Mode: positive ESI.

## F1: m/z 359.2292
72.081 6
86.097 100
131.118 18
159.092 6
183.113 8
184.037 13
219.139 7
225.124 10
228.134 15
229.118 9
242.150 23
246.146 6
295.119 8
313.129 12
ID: [M+H]+ of C16H30N4O5; a weak lead is Ile-Gln-Val, CCC(C)C(N)C(=O)NC(CCC(N)=O)C(=O)NC(C(=O)O)C(C)C or something close to it. Likely class: Carboxylic acids and derivatives. Eluted at 2.2 min.
Fragment ions: 246.146: C10H20N3O4+; 242.150: C11H20N3O3+; 229.118: C10H17N2O4+; 228.134: C10H18N3O3+; 225.124: C11H17N2O3+; 219.139: C14H19O2+; 184.037: C8H8O5+•; 183.113: C9H15N2O2+; 159.092: C10H11N2+; 131.118: C6H15N2O+; 86.097: C5H12N+; 72.081: C4H10N+
Candidates for C16H30N4O5 [M+H]+, with the chance of each: Ile-Gln-Val, CCC(C)C(N)C(=O)NC(CCC(N)=O)C(=O)NC(C(=O)O)C(C)C: 0.38; Leu-Gln-Val, CC(C)CC(N)C(=O)NC(CCC(N)=O)C(=O)NC(C(=O)O)C(C)C: 0.11; none of these: 0.51

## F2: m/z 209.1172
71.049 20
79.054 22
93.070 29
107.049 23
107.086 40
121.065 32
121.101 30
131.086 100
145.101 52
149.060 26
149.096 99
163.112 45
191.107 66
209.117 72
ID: [M+H-H2O]+ of C12H18O4; a weak lead is 12-hydroxyjasmonic acid, O=C(O)CC1CCC(=O)C1CC=CCCO or something close to it. Eluted at 2.2 min.
Fragment ions: 209.117: C12H17O3+ (precursor); 191.107: C12H15O2+ (H2O lost); 163.112: C11H15O+ (CH2O2 lost); 149.096: C10H13O+ (C2H4O2 lost); 149.060: C9H9O2+ (C3H8O lost); 145.101: C11H13+ (CH2O2 + H2O lost); 131.086: C10H11+ (C2H6O3 lost); 121.101: C9H13+ (C3H4O3 lost); 121.065: C8H9O+ (C4H8O2 lost); 107.086: C8H11+; 107.049: C7H7O+; 93.070: C7H9+; 79.054: C6H7+; 71.049: C4H7O+
Candidates for C12H18O4 [M+H-H2O]+, with the chance of each: 12-hydroxyjasmonic acid, O=C(O)CC1CCC(=O)C1CC=CCCO: 0.23; 4'-hydroxyjasmonic acid, CC(O)C=CCC1C(=O)CCC1CC(=O)O: 0.06; none of these: 0.71

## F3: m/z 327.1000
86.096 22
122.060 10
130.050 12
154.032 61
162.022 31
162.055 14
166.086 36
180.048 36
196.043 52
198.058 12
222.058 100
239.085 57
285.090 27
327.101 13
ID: Likely formula C14H18N2O5S ([M+H]+, ion C14H19N2O5S+). Eluted at 1.9 min.
Fragment ions: 327.101: C14H19N2O5S+ (precursor); 285.090: C12H17N2O4S+ (C2H2O lost); 239.085: C11H15N2O2S+ (C3H4O3 lost); 222.058: C11H12NO2S+; 198.058: C9H12NO2S+; 196.043: C9H10NO2S+; 180.048: C9H10NOS+; 166.086: C9H12NO2+; 162.055: C9H8NO2+; 162.022: C5H8NO3S+; 154.032: C7H8NOS+; 130.050: C5H8NO3+; 122.060: C7H8NO+; 86.096: C5H12N+

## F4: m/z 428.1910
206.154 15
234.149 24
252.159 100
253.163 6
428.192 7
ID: Ion formula probably C20H30NO9+. Eluted at 2.1 min.
Fragment ions: 428.192: C20H30NO9+ (precursor); 252.159: C14H22NO3+; 234.149: C14H20NO2+; 206.154: C13H20NO+

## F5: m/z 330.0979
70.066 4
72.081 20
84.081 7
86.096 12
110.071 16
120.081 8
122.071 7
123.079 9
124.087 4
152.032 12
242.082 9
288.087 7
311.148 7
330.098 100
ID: Precursor loses C2H2O to 288.087. Fragments with one fitting formula: 124.087 C6H10N3+, 122.071 C6H8N3+, 120.081 C8H10N+, 110.071 C5H8N3+, 86.096 C5H12N+, 84.081 C5H10N+, 72.081 C4H10N+, 70.066 C4H8N+. Possible markers: 120.081 (phenylalanine immonium), 110.071 (histidine immonium), 86.096 (leucine or isoleucine immonium). Formula: undetermined. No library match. Eluted at 1.9 min.

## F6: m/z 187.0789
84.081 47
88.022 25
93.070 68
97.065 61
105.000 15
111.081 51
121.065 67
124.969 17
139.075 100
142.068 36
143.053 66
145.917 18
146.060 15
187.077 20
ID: Precursor loses CH4S to 139.075. Fragments with one fitting formula: 111.081 C7H11O+, 97.065 C6H9O+, 93.070 C7H9+. Formula: undetermined. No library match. Eluted at 1.9 min.

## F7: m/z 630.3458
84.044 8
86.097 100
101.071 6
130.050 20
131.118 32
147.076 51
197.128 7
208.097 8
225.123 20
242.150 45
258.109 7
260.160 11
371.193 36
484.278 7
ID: Ion formula probably C27H48N7O10+. Eluted at 2.2 min.
Fragment ions: 260.160: C11H22N3O4+; 258.109: C10H16N3O5+; 242.150: C11H20N3O3+; 225.123: C11H17N2O3+; 208.097: C11H14NO3+; 197.128: C10H17N2O2+; 147.076: C5H11N2O3+; 131.118: C6H15N2O+; 130.050: C5H8NO3+; 101.071: C4H9N2O+; 86.097: C5H12N+; 84.044: C4H6NO+

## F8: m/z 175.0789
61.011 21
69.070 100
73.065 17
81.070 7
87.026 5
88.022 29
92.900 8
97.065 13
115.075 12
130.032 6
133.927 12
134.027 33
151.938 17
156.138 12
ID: Ion formula probably C8H15O2S+. The call may need more than this one scan. Eluted at 1.9 min.
Fragment ions: 115.075: C6H11O2+ (C2H4S lost); 97.065: C6H9O+ (C2H6OS lost); 87.026: C4H7S+ (C4H8O2 lost); 81.070: C6H9+ (C2H6O2S lost); 73.065: C4H9O+; 69.070: C5H9+; 61.011: C2H5S+

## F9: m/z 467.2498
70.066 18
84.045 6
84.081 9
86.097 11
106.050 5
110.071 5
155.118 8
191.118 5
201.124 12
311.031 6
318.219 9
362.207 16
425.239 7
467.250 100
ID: Ion formula probably C22H35N4O7+. Eluted at 2.2 min.
Fragment ions: 467.250: C22H35N4O7+ (precursor); 425.239: C20H33N4O6+ (C2H2O lost); 362.207: C19H28N3O4+; 201.124: C9H17N2O3+; 191.118: C11H15N2O+; 155.118: C8H15N2O+; 110.071: C5H8N3+; 106.050: C3H8NO3+; 86.097: C5H12N+; 84.081: C5H10N+; 84.045: C4H6NO+; 70.066: C4H8N+

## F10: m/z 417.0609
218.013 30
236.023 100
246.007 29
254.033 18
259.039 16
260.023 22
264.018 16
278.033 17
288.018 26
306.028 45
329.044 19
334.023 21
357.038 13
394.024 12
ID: Precursor loses C5H7NO3 to 288.018. Ranked ion formulas (unconfirmed): C15H17N2O10S+, score 0.13. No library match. Eluted at 2.1 min.

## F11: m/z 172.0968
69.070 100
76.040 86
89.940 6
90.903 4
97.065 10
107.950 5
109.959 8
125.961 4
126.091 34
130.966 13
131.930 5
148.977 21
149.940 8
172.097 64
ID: Ion formula probably C8H14NO3+. The call may need more than this one scan. Eluted at 2.0 min.
Fragment ions: 172.097: C8H14NO3+ (precursor); 126.091: C7H12NO+ (CH2O2 lost); 97.065: C6H9O+ (C2H5NO2 lost); 76.040: C2H6NO2+ (C6H8O lost); 69.070: C5H9+

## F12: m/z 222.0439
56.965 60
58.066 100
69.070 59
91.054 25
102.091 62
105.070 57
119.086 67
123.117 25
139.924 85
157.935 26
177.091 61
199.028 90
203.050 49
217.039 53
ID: Fragments with one fitting formula: 105.070 C8H9+, 102.091 C5H12NO+, 91.054 C7H7+, 69.070 C5H9+, 58.066 C3H8N+. Possible markers: 91.054 (benzyl or tropylium). Formula: undetermined. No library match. Eluted at 1.9 min.

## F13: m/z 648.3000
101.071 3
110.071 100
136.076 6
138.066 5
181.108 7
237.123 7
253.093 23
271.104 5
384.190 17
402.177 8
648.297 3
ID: Likely formula C29H41N7O10 ([M+H]+, ion C29H42N7O10+). Likely class: Polypeptides. Eluted at 1.8 min.
Fragment ions: 648.297: C29H42N7O10+ (precursor); 237.123: C12H17N2O3+; 181.108: C8H13N4O+; 138.066: C6H8N3O+; 136.076: C8H10NO+; 110.071: C5H8N3+

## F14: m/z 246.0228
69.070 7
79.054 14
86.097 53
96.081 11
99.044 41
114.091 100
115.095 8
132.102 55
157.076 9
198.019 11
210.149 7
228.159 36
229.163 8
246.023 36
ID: Likely formula C7H13NO3S2 ([M+Na]+, ion C7H13NNaO3S2+). Likely class: Carboxylic acids and derivatives. Another ion of the same compound would help confirm this. Eluted at 2.0 min.
Fragment ions: 246.023: C7H13NNaO3S2+ (precursor); 198.019: C6H9NNaO3S+ (CH4S lost); 114.091: C6H12NO+; 99.044: C5H7O2+; 96.081: C6H10N+; 86.097: C5H12N+; 79.054: C6H7+; 69.070: C5H9+

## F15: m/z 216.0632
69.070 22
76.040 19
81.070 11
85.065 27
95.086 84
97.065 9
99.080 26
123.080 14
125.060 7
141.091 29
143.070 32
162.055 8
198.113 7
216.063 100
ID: [M+Na]+ of C10H11NO3, probably Phenylacetylglycine, O=C(O)CNC(=O)Cc1ccccc1. Likely class: Carboxylic acids and derivatives. Another ion of the same compound would help confirm this. Eluted at 2.1 min.
Fragment ions: 216.063: C10H11NNaO3+ (precursor); 162.055: C9H8NO2+ (CH3NaO lost); 125.060: C7H9O2+ (C3H2NNaO lost); 123.080: C8H11O+ (C2NNaO2 lost); 97.065: C6H9O+; 95.086: C7H11+; 85.065: C5H9O+; 81.070: C6H9+; 76.040: C2H6NO2+; 69.070: C5H9+

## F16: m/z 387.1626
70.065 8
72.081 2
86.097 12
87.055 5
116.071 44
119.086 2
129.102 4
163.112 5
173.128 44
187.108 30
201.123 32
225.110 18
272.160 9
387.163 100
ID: Precursor loses C6H10O5 to 225.110. Fragments with one fitting formula: 163.112 C11H15O+, 119.086 C9H11+, 116.071 C5H10NO2+, 87.055 C3H7N2O+, 86.097 C5H12N+, 72.081 C4H10N+, 70.065 C4H8N+. Possible markers: 86.097 (leucine or isoleucine immonium), 70.065 (proline immonium). Ranked ion formulas (unconfirmed): C14H23N6O7+, score 0.23. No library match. Eluted at 2.0 min.

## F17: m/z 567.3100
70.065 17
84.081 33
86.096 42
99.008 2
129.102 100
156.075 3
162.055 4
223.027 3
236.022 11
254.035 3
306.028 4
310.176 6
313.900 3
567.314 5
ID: Fragments with one fitting formula: 129.102 C6H13N2O+, 86.096 C5H12N+, 84.081 C5H10N+, 70.065 C4H8N+. Possible markers: 86.096 (leucine or isoleucine immonium), 84.081 (lysine or pipecolate immonium), 70.065 (proline immonium). Formula: undetermined. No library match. Eluted at 2.0 min.

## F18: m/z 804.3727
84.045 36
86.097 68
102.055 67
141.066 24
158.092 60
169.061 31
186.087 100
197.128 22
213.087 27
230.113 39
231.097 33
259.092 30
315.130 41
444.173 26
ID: Fragments with one fitting formula: 169.061 C7H9N2O3+, 158.092 C6H12N3O2+, 141.066 C6H9N2O2+, 102.055 C4H8NO2+, 86.097 C5H12N+, 84.045 C4H6NO+. Possible markers: 86.097 (leucine or isoleucine immonium), 84.045 (glutamate or glutamine fragment). Formula: undetermined. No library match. Eluted at 2.0 min.

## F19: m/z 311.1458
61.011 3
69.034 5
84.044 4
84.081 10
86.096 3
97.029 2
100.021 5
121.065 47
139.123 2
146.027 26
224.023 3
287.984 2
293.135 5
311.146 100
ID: Ion formula probably C12H19N6O4+. The call may need more than this one scan. Eluted at 2.0 min.
Fragment ions: 311.146: C12H19N6O4+ (precursor); 293.135: C12H17N6O3+ (H2O lost); 139.123: C8H15N2+; 121.065: C8H9O+; 97.029: C5H5O2+; 86.096: C5H12N+; 84.081: C5H10N+; 84.044: C4H6NO+; 69.034: C4H5O+
Candidates for C6H9N3O2 [2M+H]+, with the chance of each: histidine, NC(Cc1c[nH]cn1)C(=O)O: 0.30; none of these: 0.70

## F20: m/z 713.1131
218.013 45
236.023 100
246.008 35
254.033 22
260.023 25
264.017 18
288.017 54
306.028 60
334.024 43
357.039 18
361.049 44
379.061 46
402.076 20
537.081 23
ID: Precursor loses C6H8O6 to 537.081. Formula: undetermined. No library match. Eluted at 2.1 min.

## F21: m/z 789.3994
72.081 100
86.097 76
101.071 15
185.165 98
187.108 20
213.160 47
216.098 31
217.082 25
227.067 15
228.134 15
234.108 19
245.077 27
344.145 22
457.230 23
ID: Fragments with one fitting formula: 101.071 C4H9N2O+, 86.097 C5H12N+, 72.081 C4H10N+. Possible markers: 86.097 (leucine or isoleucine immonium). Formula: undetermined. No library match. Eluted at 2.2 min.

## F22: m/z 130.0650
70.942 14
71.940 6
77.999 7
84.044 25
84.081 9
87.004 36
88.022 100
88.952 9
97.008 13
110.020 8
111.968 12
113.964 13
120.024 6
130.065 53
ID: Ion formula probably C9H8N+. May be an in-source fragment. Much of the strong signal is not assigned to this ion. Eluted at 2.0 min.

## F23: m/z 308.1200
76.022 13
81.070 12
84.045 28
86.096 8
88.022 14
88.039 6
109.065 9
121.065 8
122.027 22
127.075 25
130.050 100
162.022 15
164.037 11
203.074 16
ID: Fragments with one fitting formula: 130.050 C5H8NO3+, 127.075 C7H11O2+, 121.065 C8H9O+, 109.065 C7H9O+, 88.039 C3H6NO2+, 86.096 C5H12N+, 84.045 C4H6NO+, 81.070 C6H9+. Possible markers: 84.045 (glutamate or glutamine fragment). Formula: undetermined. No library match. Eluted at 1.9 min.

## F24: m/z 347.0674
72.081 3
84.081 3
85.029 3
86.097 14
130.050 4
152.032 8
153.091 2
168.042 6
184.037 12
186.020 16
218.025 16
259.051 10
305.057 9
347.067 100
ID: Ion formula probably C14H16N2NaO5S+. Eluted at 2.0 min.
Fragment ions: 347.067: C14H16N2NaO5S+ (precursor); 305.057: C12H14N2NaO4S+ (C2H2O lost); 259.051: C11H12N2NaO2S+ (C3H4O3 lost); 218.025: C9H9NNaO2S+; 186.020: C5H9NNaO3S+; 184.037: C9H7NNaO2+; 168.042: C9H7NNaO+; 153.091: C9H13O2+; 152.032: C5H7NNaO3+; 130.050: C5H8NO3+; 86.097: C5H12N+; 85.029: C4H5O2+; 84.081: C5H10N+; 72.081: C4H10N+

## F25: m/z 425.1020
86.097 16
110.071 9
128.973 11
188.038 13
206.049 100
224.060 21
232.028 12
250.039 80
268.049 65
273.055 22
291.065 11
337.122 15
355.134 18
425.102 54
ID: Fragments with one fitting formula: 110.071 C5H8N3+, 86.097 C5H12N+. Possible markers: 86.097 (leucine or isoleucine immonium). Formula: undetermined. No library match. Eluted at 2.1 min.

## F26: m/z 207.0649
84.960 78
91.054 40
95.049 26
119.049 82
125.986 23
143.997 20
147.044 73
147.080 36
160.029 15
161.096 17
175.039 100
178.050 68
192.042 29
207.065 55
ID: [M+H-H2O]+ of C11H12O5, probably Sinapic acid, COc1cc(C=CC(=O)O)cc(OC)c1O. Likely class: Cinnamic acids and derivatives. Eluted at 2.0 min.
Fragment ions: 207.065: C11H11O4+ (precursor); 192.042: C10H8O4+•; 175.039: C10H7O3+ (CH4O lost); 147.044: C9H7O2+ coumaroyl acylium; 119.049: C8H7O+ (C3H4O3 lost); 95.049: C6H7O+; 91.054: C7H7+ benzyl/tropylium
Candidates for C11H12O5 [M+H-H2O]+, with the chance of each: Sinapic acid, COc1cc(C=CC(=O)O)cc(OC)c1O: 0.78; none of these: 0.22

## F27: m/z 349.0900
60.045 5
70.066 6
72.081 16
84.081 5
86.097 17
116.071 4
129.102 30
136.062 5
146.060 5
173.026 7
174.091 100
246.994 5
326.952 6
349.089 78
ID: Fragments with one fitting formula: 86.097 C5H12N+, 72.081 C4H10N+, 70.066 C4H8N+. Possible markers: 86.097 (leucine or isoleucine immonium). Formula: undetermined. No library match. Eluted at 1.8 min.

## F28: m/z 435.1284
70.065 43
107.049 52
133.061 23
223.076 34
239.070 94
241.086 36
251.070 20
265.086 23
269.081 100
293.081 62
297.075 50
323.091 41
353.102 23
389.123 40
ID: Precursor loses CH2O2 to 389.123. Fragments with one fitting formula: 107.049 C7H7O+, 70.065 C4H8N+. Possible markers: 70.065 (proline immonium). Formula: undetermined. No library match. Eluted at 1.9 min.

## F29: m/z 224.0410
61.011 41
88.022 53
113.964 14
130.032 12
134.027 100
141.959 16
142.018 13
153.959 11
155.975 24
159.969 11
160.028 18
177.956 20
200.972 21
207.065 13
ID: Likely formula C7H13NO3S2 ([M+H]+, ion C7H14NO3S2+). Likely class: Carboxylic acids and derivatives. Eluted at 2.0 min.
Fragment ions: 134.027: C4H8NO2S+ (C3H6OS lost); 130.032: C5H8NOS+ (C2H6O2S lost); 113.964: C3NO2S+; 88.022: C3H6NS+; 61.011: C2H5S+
Candidates for C7H13NO3S2 [M+H]+, with the chance of each: 2-acetamido-3-(methylsulfanylmethylsulfanyl)propanoic acid, CSCSCC(NC(C)=O)C(=O)O: 0.41; 2-acetamido-4-(methyldisulfanyl)butanoic acid, CSSCCC(NC(C)=O)C(=O)O: 0.04; none of these: 0.55

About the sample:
Organism or sample type: Mus musculus
Instrument: Q Exactive
Preparation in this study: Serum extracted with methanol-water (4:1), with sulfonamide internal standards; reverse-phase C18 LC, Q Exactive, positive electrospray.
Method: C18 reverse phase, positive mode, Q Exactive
Material: serum
Treatment: sleep deprivation
Extract: methanol-water (4:1)
Strain: C57BL/6N
Study: ONR Primary - plasma
Tags: sleep, GNPS, plasma, metabolomics
